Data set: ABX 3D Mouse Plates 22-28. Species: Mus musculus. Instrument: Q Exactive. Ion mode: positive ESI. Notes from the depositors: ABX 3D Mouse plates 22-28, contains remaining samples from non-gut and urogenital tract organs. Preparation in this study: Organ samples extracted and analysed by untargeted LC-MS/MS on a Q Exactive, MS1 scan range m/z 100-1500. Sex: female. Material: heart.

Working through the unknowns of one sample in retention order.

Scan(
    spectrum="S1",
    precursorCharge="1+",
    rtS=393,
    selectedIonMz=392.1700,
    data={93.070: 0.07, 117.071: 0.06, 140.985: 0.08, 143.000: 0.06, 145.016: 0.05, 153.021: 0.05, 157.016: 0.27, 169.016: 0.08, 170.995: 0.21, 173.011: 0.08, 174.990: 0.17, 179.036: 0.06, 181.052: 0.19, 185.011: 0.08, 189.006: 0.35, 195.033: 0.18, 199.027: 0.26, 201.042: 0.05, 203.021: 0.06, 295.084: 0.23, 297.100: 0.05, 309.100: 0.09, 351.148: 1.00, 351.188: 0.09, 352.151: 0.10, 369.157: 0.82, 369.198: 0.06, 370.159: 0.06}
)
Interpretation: Fragments with one fitting formula: 93.070 C7H9+.

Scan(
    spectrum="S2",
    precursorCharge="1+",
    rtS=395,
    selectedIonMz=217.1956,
    data={71.086: (0.54, "C5H11+ (loss of C11H14)"), 79.055: (0.26, "C6H7+ (loss of C10H18)"), 81.070: (0.11, "C6H9+ (loss of C10H16)"), 83.086: (0.07, "C6H11+ (loss of C10H14)"), 91.054: (0.45, "C7H7+ (loss of C9H18)"), 93.070: (0.15, "C7H9+ (loss of C9H16)"), 95.086: (0.18, "C7H11+ (loss of C9H14)"), 99.081: 0.52, 105.070: (0.51, "C8H9+ (loss of C8H16)"), 107.086: (0.10, "C8H11+ (loss of C8H14)"), 116.972: 0.08, 117.070: (0.15, "C9H9+ (loss of C7H16)"), 119.085: (0.77, "C9H11+ (loss of C7H14)"), 121.101: (0.10, "C9H13+ (loss of C7H12)"), 129.070: 0.10, 131.085: (0.15, "C10H11+ (loss of C6H14)"), 133.101: (0.50, "C10H13+ (loss of C6H12)"), 135.117: (0.15, "C10H15+ (loss of C6H10)"), 135.926: 0.12, 143.086: 0.14, 147.080: 0.11, 147.117: (0.35, "C11H15+ (loss of C5H10)"), 153.937: 0.10, 157.101: 0.10, 161.133: (0.17, "C12H17+ (loss of C4H8)"), 177.128: 0.12, 199.148: 0.13, 217.195: (1.00, "precursor")}
)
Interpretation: Best ion formula, uncertain: C16H25+. This scan alone may not settle the call. Confidence 0.84.

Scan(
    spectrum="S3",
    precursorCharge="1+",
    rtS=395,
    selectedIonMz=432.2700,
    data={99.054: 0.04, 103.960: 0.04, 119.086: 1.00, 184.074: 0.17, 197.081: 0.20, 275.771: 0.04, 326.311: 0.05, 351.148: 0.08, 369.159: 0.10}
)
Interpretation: Fragments with one fitting formula: 119.086 C9H11+. Ranked ion formulas (unconfirmed): C20H38N3O7+ 0.22.

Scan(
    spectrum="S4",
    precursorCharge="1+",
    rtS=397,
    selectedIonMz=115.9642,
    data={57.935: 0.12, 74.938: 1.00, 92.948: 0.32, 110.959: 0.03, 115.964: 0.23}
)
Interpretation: Likely inorganic or metal-containing ion. Confidence 0.80.

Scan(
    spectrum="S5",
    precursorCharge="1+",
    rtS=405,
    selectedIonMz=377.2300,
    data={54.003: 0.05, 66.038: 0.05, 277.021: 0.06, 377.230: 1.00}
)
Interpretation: Best ion formula, uncertain: C20H34NaO5+. This scan alone may not settle the call.

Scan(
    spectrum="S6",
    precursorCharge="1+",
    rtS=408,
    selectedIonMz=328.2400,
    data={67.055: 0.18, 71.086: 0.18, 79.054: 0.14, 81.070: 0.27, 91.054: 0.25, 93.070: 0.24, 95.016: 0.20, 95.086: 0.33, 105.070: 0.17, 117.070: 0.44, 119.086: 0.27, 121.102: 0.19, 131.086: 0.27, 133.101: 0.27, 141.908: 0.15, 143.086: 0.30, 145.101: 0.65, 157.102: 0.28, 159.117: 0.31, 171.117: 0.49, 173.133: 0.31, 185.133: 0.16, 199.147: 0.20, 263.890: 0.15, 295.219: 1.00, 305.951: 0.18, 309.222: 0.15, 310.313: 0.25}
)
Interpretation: Fragments with one fitting formula: 173.133 C13H17+, 171.117 C13H15+, 159.117 C12H15+, 157.102 C12H13+, 145.101 C11H13+, 143.086 C11H11+, 133.101 C10H13+, 131.086 C10H11+, 121.102 C9H13+, 119.086 C9H11+, 117.070 C9H9+, 105.070 C8H9+, 95.086 C7H11+, 93.070 C7H9+, 91.054 C7H7+, 81.070 C6H9+, 79.054 C6H7+, 71.086 C5H11+, 67.055 C5H7+.

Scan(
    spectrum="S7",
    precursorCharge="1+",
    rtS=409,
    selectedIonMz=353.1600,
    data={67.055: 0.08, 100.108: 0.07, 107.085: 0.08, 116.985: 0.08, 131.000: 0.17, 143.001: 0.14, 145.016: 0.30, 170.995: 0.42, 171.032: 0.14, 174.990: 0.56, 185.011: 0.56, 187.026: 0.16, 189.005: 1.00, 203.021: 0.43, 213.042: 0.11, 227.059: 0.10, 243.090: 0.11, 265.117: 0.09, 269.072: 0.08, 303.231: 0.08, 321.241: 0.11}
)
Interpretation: Fragments with one fitting formula: 107.085 C8H11+, 67.055 C5H7+.

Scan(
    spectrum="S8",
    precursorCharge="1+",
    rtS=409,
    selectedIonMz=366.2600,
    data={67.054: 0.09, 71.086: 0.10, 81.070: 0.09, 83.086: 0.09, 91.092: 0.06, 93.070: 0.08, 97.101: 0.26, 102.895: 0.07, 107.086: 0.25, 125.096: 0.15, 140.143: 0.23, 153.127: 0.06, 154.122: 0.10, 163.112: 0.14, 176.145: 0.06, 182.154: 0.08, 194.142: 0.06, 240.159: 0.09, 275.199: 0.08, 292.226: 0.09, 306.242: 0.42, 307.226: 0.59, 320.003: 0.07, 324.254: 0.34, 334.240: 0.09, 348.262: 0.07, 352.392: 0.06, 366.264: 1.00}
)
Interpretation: Fragments with one fitting formula: 163.112 C11H15O+, 140.143 C9H18N+, 125.096 C8H13O+, 107.086 C8H11+, 97.101 C7H13+, 93.070 C7H9+, 83.086 C6H11+, 81.070 C6H9+, 71.086 C5H11+, 67.054 C5H7+.

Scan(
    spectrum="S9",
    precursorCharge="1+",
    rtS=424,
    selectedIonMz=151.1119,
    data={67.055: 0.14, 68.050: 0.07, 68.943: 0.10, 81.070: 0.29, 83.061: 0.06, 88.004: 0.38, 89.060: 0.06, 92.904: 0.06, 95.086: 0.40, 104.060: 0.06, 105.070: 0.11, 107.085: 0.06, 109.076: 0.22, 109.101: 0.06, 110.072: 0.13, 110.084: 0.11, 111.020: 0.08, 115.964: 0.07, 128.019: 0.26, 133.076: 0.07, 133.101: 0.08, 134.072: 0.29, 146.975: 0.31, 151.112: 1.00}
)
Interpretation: Best ion formula, uncertain: C10H15O+.

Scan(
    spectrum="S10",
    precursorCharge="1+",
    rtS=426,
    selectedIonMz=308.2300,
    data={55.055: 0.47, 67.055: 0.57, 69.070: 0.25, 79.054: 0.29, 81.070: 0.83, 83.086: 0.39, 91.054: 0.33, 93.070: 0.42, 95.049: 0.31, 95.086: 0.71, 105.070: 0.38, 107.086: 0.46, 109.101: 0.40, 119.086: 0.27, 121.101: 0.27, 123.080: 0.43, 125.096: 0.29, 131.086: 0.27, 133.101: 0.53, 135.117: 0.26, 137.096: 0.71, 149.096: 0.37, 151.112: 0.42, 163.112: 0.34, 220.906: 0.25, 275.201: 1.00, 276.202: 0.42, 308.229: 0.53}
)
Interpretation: Best ion formula, uncertain: C19H31O3+. The selected precursor is its M+1 isotope peak. Confidence 0.82.

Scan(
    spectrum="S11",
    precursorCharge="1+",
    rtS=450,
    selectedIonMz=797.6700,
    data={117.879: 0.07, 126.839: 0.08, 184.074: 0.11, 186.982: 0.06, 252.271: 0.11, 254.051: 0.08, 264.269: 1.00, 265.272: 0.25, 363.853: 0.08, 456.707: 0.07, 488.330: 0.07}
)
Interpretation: Likely the lipid HexCer 41:2;O2 (C47H89NO8, [M+H]+). The selected precursor is its M+1 isotope peak. Confidence 0.78.

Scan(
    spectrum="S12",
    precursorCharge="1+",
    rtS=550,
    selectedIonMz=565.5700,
    data={55.041: 0.06, 56.997: (0.05, "C2HO2+"), 59.050: (0.07, "C3H7O+"), 93.956: 0.06, 182.068: 0.07, 281.296: (0.09, "C18H37N2+"), 282.279: (1.00, "C18H36NO+"), 299.305: (0.09, "C18H39N2O+"), 308.161: 0.08, 309.326: (0.16, "C20H41N2+"), 310.309: (0.76, "C20H40NO+"), 327.339: 0.14, 411.234: 0.08, 544.991: 0.09}
)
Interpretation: [M+H]+ of C36H72N2O2; probably N-[2-(hexadecanoylamino)ethyl]octadecanamide, CCCCCCCCCCCCCCCCCC(=O)NCCNC(=O)CCCCCCCCCCCCCCC or a near isomer. Confidence 0.72.
Candidates for C36H72N2O2 [M+H]+, with the chance of each: N-[2-(hexadecanoylamino)ethyl]octadecanamide, CCCCCCCCCCCCCCCCCC(=O)NCCNC(=O)CCCCCCCCCCCCCCC, p=0.72; not listed, p=0.28

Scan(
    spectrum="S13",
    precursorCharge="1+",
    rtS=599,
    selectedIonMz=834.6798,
    data={57.002: 0.03, 185.044: (0.03, "C8H9O5+"), 203.053: (0.36, "C6H12NaO6+"), 240.112: 0.03, 297.918: 0.03, 347.205: (0.03, "C15H32NaO7+"), 438.391: (0.03, "C25H53NNaO3+"), 834.678: (1.00, "precursor")}
)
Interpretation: Likely the lipid HexCer 42:1;O2 (C48H93NO8, [M+Na]+). Confidence 0.72.

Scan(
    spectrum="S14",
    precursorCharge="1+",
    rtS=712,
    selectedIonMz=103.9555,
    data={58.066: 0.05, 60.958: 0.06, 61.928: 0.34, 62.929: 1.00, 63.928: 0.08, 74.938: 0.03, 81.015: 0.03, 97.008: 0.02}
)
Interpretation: Likely inorganic or metal-containing ion. Confidence 0.80.
